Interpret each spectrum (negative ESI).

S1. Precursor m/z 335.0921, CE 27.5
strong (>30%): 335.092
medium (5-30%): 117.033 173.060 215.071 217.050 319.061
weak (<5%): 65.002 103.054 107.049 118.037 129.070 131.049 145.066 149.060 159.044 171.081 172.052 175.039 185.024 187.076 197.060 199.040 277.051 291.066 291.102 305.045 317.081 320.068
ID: Composition C20H15O5-; not identified further.

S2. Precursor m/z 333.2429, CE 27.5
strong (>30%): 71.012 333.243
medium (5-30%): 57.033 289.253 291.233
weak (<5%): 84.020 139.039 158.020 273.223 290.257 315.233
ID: Losses from the precursor: C2H2O to 291.233, CO2 to 289.253. No formula scored well. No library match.

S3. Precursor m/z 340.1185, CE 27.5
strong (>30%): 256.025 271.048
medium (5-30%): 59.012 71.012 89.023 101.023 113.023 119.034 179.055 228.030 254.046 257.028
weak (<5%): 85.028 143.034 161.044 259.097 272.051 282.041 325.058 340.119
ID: Best ion formula, uncertain: C19H18NO5-. Estimated probability 0.57.
Annotated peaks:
  254.046 C14H8NO4-
  271.048 C14H9NO5-•
  340.119 C19H18NO5- (precursor)

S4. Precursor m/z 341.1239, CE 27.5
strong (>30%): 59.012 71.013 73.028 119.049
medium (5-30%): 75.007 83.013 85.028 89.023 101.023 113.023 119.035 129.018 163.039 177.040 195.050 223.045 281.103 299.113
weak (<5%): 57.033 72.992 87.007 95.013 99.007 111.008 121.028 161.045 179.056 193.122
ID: Best ion formula, uncertain: C16H21O8-. This spectrum alone may not be enough to confirm it.

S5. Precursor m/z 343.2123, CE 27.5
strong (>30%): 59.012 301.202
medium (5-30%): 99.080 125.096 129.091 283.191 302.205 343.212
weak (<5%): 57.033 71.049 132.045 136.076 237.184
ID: Losses from the precursor: C2H2O to 301.202, C2H4O2 to 283.191. No formula scored well. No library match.

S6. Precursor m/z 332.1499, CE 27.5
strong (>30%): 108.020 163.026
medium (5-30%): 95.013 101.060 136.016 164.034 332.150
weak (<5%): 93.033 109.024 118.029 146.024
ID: Best ion formula, uncertain: C18H22NO5-.

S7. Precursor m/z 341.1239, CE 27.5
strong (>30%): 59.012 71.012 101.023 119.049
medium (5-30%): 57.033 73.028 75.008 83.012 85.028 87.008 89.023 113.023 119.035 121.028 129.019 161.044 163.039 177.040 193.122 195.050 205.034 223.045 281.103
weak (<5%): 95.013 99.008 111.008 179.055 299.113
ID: Best ion formula, uncertain: C16H21O8-. This spectrum alone may not be enough to confirm it.

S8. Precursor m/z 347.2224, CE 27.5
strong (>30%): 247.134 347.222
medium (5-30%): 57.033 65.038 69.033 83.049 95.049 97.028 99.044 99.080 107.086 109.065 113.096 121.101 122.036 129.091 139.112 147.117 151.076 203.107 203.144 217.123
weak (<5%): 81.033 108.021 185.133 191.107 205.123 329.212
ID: C21H31O4-; most likely C21H32O4 as [M-H]-. No structure assigned.

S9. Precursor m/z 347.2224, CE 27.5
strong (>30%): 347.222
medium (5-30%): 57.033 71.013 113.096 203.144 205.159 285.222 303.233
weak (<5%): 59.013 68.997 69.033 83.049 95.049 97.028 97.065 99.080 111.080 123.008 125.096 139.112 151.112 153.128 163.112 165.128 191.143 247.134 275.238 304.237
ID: C21H31O4-; most likely C21H32O4 as [M-H]-. No structure assigned.

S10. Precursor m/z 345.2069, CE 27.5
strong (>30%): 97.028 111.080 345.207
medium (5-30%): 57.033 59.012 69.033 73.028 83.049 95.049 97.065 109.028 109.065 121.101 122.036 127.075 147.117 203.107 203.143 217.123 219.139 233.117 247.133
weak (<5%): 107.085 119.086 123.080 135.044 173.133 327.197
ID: C21H29O4-; most likely C21H30O4 as [M-H]-. No structure assigned.

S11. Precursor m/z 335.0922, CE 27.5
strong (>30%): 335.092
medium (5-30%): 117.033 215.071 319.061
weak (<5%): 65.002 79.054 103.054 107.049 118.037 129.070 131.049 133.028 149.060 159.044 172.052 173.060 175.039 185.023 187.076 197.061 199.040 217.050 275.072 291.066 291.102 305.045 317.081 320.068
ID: Composition C20H15O5-; not identified further.

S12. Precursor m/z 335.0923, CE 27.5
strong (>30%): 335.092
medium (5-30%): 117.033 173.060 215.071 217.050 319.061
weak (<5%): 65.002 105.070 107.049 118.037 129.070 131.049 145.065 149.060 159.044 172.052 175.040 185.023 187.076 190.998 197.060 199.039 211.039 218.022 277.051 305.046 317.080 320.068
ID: Composition C20H15O5-; not identified further.

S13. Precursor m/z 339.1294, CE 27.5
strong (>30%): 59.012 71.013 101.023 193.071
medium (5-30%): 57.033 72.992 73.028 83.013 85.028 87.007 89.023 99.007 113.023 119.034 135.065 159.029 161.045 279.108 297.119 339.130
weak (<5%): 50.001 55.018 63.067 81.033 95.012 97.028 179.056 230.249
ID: Composition C13H23O10-; not identified further.

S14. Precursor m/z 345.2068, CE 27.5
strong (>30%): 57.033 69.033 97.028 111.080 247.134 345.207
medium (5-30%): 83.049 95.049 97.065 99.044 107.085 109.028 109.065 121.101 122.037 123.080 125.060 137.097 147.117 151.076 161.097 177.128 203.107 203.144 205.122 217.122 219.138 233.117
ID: C21H29O4-; most likely C21H30O4 as [M-H]-. No structure assigned.

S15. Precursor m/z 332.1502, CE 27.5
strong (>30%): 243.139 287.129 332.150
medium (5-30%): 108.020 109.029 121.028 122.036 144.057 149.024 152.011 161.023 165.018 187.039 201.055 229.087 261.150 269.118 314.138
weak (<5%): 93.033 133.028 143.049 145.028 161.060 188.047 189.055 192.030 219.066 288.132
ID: C18H22NO5-; most likely C18H23NO5 as [M-H]-. No structure assigned. Estimated probability 0.80.
Annotated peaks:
  144.057 C10H8O-•
  187.039 C11H7O3-
  192.030 C9H6NO4-
  219.066 C12H11O4-
  229.087 C14H13O3-
  243.139 C16H19O2-
  261.150 C16H21O3-
  269.118 C17H17O3-
  287.129 C17H19O4-
  332.150 C18H22NO5- (precursor)

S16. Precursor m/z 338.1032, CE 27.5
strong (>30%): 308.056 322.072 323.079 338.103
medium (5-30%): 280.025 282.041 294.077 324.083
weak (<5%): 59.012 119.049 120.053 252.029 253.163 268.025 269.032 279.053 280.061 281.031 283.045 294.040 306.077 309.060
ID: Composition C19H16NO5-; not identified further. Estimated probability 1.00.
Annotated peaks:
  282.041 C15H8NO5-
  294.077 C17H12NO4-
  306.077 C18H12NO4-
  308.056 C17H10NO5-
  322.072 C18H12NO5-
  338.103 C19H16NO5- (precursor)

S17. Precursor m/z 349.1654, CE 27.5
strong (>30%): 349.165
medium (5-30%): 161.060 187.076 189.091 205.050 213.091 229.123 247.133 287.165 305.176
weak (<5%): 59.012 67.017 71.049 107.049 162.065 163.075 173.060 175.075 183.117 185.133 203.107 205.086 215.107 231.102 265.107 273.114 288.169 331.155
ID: C19H25O6-; most likely C19H26O6 as [M-H]-. No structure assigned. Estimated probability 0.99.
Annotated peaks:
  189.091 C12H13O2-
  205.050 C11H9O4-
  229.123 C15H17O2-
  273.114 C16H17O4-
  287.165 C18H23O3-
  305.176 C18H25O4-
  331.155 C19H23O5-
  349.165 C19H25O6- (precursor)

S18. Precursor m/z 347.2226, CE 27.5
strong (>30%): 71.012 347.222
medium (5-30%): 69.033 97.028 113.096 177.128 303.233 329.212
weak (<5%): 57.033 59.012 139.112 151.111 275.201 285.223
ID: C21H31O4-; most likely C21H32O4 as [M-H]-. No structure assigned.

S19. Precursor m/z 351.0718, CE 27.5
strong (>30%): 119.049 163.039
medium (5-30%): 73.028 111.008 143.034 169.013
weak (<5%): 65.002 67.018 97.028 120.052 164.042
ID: C16H15O9-; most likely C16H16O9 as [M-H]-. No structure assigned.

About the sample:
Source given for the study: Citrus trifoliata
MS platform: Q Exactive
Title: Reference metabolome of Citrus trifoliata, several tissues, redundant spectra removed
